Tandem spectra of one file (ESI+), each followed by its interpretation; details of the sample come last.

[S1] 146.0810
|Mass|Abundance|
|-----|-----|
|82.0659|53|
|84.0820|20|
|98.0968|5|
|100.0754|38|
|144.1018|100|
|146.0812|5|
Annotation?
Best ion formula, uncertain: C6H12NO3+. The call may need more than this one scan. Retention time: 0.2 min.

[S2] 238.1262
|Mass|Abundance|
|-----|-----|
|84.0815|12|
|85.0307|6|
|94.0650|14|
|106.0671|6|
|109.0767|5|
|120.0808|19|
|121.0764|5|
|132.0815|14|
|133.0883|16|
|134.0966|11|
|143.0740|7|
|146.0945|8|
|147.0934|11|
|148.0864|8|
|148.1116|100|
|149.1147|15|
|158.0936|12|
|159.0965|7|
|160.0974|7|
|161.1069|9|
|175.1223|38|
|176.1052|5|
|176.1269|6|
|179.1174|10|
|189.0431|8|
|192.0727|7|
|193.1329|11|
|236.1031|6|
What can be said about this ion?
The ion is C12H17N2O3+. What was isolated is the M+1 isotope of that ion. Confidence 0.93. Retention time: 0.8 min.

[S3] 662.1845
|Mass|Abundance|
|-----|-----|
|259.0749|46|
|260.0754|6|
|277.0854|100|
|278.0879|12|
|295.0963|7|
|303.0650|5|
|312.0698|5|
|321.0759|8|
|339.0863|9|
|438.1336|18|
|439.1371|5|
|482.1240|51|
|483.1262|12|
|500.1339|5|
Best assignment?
Neutral losses: C6H12O6 to 482.1240. Ranked ion formulas (unconfirmed): C27H37NO16P+ (100% of fragment height). Retention time: 1.6 min.

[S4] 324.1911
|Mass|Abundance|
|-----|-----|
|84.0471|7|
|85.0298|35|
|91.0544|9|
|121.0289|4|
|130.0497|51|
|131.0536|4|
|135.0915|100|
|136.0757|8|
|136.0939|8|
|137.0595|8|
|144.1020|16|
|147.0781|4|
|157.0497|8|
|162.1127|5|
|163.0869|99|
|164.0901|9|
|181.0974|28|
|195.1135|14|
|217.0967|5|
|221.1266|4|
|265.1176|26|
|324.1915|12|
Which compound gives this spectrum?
Best ion formula, uncertain: C16H26N3O4+. Confidence 0.51. Retention time: 1.8 min.
Assigned peaks: m/z 324.1915 precursor; m/z 265.1176 C13H17N2O4+ loss of C3H9N; m/z 195.1135 C10H15N2O2+ loss of C6H11NO2; m/z 181.0974 C9H13N2O2+ loss of C7H13NO2; m/z 163.0869 C9H11N2O+ loss of C7H15NO3; m/z 162.1127 C7H16NO3+ loss of C9H10N2O; m/z 157.0497 C7H9O4+ loss of C9H17N3; m/z 144.1020 C7H14NO2+ loss of C9H12N2O2; m/z 137.0595 C8H9O2+ loss of C8H17N3O2; m/z 136.0757 C8H10NO+ loss of C8H16N2O3; m/z 135.0915 C8H11N2+ loss of C8H15NO4; m/z 130.0497 C5H8NO3+ loss of C11H18N2O; m/z 121.0289 C7H5O2+; m/z 91.0544 C7H7+

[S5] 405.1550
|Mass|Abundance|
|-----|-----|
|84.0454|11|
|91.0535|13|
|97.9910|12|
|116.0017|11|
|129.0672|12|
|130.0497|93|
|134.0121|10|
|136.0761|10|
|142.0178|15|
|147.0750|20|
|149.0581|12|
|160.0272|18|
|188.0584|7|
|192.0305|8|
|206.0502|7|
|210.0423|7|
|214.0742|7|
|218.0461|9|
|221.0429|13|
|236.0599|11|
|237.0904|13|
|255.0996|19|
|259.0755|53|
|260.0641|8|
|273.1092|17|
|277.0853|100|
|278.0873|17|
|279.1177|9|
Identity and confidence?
Small ions: 136.0761 C8H10NO+, 130.0497 C5H8NO3+, 91.0535 C7H7+, 84.0454 C4H6NO+. Retention time: 1.9 min.

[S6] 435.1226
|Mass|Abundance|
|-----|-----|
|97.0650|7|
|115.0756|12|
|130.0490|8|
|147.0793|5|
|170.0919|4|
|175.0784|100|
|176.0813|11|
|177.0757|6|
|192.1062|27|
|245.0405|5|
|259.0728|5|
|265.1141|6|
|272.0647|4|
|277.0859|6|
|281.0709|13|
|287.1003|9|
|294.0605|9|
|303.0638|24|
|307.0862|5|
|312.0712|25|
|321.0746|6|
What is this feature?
The ion is C15H20N6NaO8+. This ion alone may not settle the call. Retention time: 2.0 min.

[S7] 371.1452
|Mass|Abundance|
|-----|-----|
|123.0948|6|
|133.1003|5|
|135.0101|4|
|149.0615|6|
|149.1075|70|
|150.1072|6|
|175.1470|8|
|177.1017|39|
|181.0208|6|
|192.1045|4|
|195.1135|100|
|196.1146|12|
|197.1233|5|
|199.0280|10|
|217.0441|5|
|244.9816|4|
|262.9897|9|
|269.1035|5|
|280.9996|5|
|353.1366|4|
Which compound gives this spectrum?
Neutral losses: C6H8O6 to 195.1135. Small ions: 149.1075 C9H13N2+. Retention time: 2.2 min.

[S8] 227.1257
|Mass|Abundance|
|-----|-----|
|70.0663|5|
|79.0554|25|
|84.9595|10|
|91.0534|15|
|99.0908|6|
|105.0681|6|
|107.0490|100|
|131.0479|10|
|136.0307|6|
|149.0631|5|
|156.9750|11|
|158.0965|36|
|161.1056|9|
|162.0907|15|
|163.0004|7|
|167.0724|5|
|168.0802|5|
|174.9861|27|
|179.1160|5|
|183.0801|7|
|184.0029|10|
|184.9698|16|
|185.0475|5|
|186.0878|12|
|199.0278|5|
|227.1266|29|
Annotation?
Small ions: 158.0965 C11H12N+, 99.0908 C5H11N2+. Retention time: 2.3 min.

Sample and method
Species: Homo sapiens
Acquired on: impact
Preparation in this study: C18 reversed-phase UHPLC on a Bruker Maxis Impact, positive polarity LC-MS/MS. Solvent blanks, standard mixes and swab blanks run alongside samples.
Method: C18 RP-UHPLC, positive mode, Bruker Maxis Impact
Clinical group: type 1 diabetes
Material: Urine
Dataset: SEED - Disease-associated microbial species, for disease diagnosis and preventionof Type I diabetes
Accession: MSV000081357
